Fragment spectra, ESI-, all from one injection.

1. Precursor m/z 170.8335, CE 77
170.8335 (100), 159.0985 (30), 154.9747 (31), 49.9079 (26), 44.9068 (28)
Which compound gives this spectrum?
Reads as inorganic or metal-containing ion. Confidence 0.65. The spectrum may be mixed. It comes off at 142 s.

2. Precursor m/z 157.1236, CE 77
157.1234 (58, C9H17O2- precursor), 112.9702 (14), 59.0140 (100, C2H3O2-), 48.0318 (12)
Identity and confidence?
Ion formula probably C9H17O2-. Confidence 0.89. The spectrum may be mixed. It comes off at 142 s.
Structure candidates for C9H18O2 [M-H]-, most likely first: Heptyl acetate, CCCCCCCOC(C)=O (25%); other (75%)

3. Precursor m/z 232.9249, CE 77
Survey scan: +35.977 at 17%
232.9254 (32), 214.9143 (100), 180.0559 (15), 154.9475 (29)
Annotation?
Reads as inorganic or metal-containing ion. This scan alone may not settle the call. Confidence 0.78. It comes off at 137 s.

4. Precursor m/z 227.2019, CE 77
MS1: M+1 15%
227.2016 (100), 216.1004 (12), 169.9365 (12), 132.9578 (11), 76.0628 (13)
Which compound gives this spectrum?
Composition C14H27O2-; not identified further. This scan alone may not settle the call. It comes off at 138 s.

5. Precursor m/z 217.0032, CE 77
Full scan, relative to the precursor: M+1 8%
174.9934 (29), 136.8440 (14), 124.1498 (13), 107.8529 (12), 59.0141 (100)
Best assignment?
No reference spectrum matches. Formula candidates: C4H11O6P2-, score 0.44; C5H5N4O4S-, score 0.28. Losses from the precursor: C2H2O to 174.9934. It comes off at 135 s.

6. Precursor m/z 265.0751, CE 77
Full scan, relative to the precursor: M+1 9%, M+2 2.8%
96.9605 (23, HO4S-), 92.1106 (9), 59.0139 (100, C2H3O2-)
What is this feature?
Ion formula probably C10H17O6S-. Confidence 0.88. It comes off at 140 s.

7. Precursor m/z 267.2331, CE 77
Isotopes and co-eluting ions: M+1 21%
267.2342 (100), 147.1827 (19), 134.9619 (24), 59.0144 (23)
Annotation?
Composition C17H31O2-; not identified further. This scan alone may not settle the call. It comes off at 136 s.

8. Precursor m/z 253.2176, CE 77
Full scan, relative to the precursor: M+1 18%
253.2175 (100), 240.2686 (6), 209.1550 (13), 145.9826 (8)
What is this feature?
Composition C16H29O2-; not identified further. This scan alone may not settle the call. It comes off at 140 s.

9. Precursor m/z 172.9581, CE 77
154.9472 (100, C2H3O4S2-), 76.9705 (40, CHO2S-), 43.0260 (15), 40.0346 (14)
Identity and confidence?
Ion formula probably C2H5O5S2-. Confidence 0.72. The spectrum may be mixed. It comes off at 139 s.

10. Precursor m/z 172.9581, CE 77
154.9477 (100, C2H3O4S2-), 76.9704 (42, CHO2S-), 51.0301 (15), 45.0222 (14)
Which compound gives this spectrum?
Ion formula probably C2H5O5S2-. This scan alone may not settle the call. Confidence 0.71. The spectrum may be mixed. It comes off at 134 s.

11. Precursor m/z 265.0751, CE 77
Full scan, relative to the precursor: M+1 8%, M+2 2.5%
96.9603 (21, HO4S-), 69.9684 (8), 59.0139 (100, C2H3O2-)
Identity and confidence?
C10H17O6S-; most likely C10H18O6S as [M-H]-. No structure assigned. This scan alone may not settle the call. Confidence 0.74. It comes off at 134 s.

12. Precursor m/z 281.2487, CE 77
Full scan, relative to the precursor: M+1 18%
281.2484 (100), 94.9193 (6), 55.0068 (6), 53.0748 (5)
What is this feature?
Composition C18H33O2-; not identified further. This scan alone may not settle the call. It comes off at 137 s.

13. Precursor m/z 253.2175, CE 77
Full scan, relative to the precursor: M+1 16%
253.2175 (100, C16H29O2- precursor), 251.3067 (6), 209.1554 (15, C13H21O2-), 138.9731 (6)
Identity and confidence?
Ion formula probably C16H29O2-. Confidence 0.68. It comes off at 133 s.

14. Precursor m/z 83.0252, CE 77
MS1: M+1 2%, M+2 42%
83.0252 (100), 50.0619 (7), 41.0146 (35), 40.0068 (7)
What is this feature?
C3H3N2O-; most likely C3H4N2O as [M-H]-. No structure assigned. This scan alone may not settle the call. Confidence 0.91. It comes off at 134 s.
Structure candidates for C3H4N2O [M-H]-, most likely first: N-cyanoacetamide, CC(=O)NC#N (41%); other (59%)

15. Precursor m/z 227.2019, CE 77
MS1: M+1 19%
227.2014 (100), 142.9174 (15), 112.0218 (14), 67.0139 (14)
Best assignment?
Composition C14H27O2-; not identified further. This scan alone may not settle the call. It comes off at 135 s.

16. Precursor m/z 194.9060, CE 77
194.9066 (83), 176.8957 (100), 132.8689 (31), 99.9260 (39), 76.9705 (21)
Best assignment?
Reads as inorganic or metal-containing ion. Confidence 0.80. It comes off at 134 s.

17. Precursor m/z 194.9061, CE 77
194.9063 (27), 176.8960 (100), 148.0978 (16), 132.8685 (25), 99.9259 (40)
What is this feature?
Reads as inorganic or metal-containing ion. This scan alone may not settle the call. Confidence 0.78. It comes off at 141 s.

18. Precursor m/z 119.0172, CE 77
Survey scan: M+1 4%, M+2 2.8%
119.0174 (100, C4H7O2S- precursor), 101.0069 (9, C4H5OS-), 76.9702 (59, CHO2S-), 60.9753 (16, CHOS-), 59.9675 (9)
What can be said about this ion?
Ion formula probably C4H7O2S-. Likely class: Sulfonyls. Confidence 0.51. It comes off at 142 s.

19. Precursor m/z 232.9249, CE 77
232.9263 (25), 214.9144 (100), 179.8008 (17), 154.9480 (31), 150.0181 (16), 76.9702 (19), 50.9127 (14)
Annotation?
Reads as inorganic or metal-containing ion. Confidence 0.80. It comes off at 142 s.

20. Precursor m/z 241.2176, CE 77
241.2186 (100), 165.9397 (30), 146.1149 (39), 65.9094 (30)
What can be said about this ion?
Ion formula probably C15H29O2-. This scan alone may not settle the call. The spectrum may be mixed. It comes off at 139 s.

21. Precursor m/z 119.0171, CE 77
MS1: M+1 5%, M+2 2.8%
119.0172 (100, C4H7O2S- precursor), 76.9702 (66, CHO2S-), 73.0022 (8), 60.9752 (11, CHOS-), 59.9676 (11)
Which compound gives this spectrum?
Ion formula probably C4H7O2S-. Likely class: Sulfonyls. Confidence 0.51. It comes off at 134 s.

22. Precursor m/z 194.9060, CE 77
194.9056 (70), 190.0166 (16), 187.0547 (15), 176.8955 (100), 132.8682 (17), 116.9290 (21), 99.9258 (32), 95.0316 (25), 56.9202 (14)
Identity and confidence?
Reads as inorganic or metal-containing ion. This scan alone may not settle the call. Confidence 0.78. It comes off at 137 s.

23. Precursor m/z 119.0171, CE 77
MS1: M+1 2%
119.0172 (100, C4H7O2S- precursor), 101.0064 (12, C4H5OS-), 76.9702 (75, CHO2S-), 60.9753 (12, CHOS-), 59.9676 (9)
Which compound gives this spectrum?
Ion formula probably C4H7O2S-. Likely class: Sulfonyls. Confidence 0.51. It comes off at 138 s.

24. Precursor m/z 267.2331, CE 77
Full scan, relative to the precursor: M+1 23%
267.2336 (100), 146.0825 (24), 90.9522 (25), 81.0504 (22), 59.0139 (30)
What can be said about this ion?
Ion formula probably C17H31O2-. This scan alone may not settle the call. It comes off at 132 s.

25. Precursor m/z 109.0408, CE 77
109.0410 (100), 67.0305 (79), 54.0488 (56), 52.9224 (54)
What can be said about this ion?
Composition C5H5N2O-; not identified further. This scan alone may not settle the call. It comes off at 143 s.

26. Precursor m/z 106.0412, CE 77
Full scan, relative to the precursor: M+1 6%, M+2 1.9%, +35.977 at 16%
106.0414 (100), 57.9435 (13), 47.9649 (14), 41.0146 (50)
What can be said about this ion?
C5H4N3-; most likely C5H5N3 as [M-H]-. No structure assigned. This scan alone may not settle the call. Confidence 0.84. It comes off at 132 s.
Structure candidates for C5H5N3 [M-H]-, most likely first: 2-ethanimidoylpropanedinitrile, CC(=N)C(C#N)C#N (8%); 5H-imidazo[1,2-b]pyrazole, c1cn2[nH]ccc2n1 (3%); other (89%)

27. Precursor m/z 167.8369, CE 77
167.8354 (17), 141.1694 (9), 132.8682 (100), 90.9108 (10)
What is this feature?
Reads as inorganic or metal-containing ion. This scan alone may not settle the call. Confidence 0.78. It comes off at 140 s.

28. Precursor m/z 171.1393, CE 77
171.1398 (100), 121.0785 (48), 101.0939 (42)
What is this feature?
Ion formula probably C10H19O2-. This scan alone may not settle the call. The spectrum may be mixed. It comes off at 135 s.

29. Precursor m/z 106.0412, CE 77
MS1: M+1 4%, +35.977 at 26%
106.0413 (100, C5H4N3- precursor), 65.0149 (16, C3HN2-), 57.9462 (8), 41.0147 (58)
Which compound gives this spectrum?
C5H4N3-; most likely C5H5N3 as [M-H]-. No structure assigned. This scan alone may not settle the call. Confidence 0.84. It comes off at 140 s.
Structure candidates for C5H5N3 [M-H]-, most likely first: 5-ethynyl-1H-imidazol-2-amine, C#Cc1cnc(N)[nH]1 (18%); CC(CC#N)=NC#N (in silico) (4%); other (78%)

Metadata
MS platform: Thermo Orbitrap Exploris 240
Sample: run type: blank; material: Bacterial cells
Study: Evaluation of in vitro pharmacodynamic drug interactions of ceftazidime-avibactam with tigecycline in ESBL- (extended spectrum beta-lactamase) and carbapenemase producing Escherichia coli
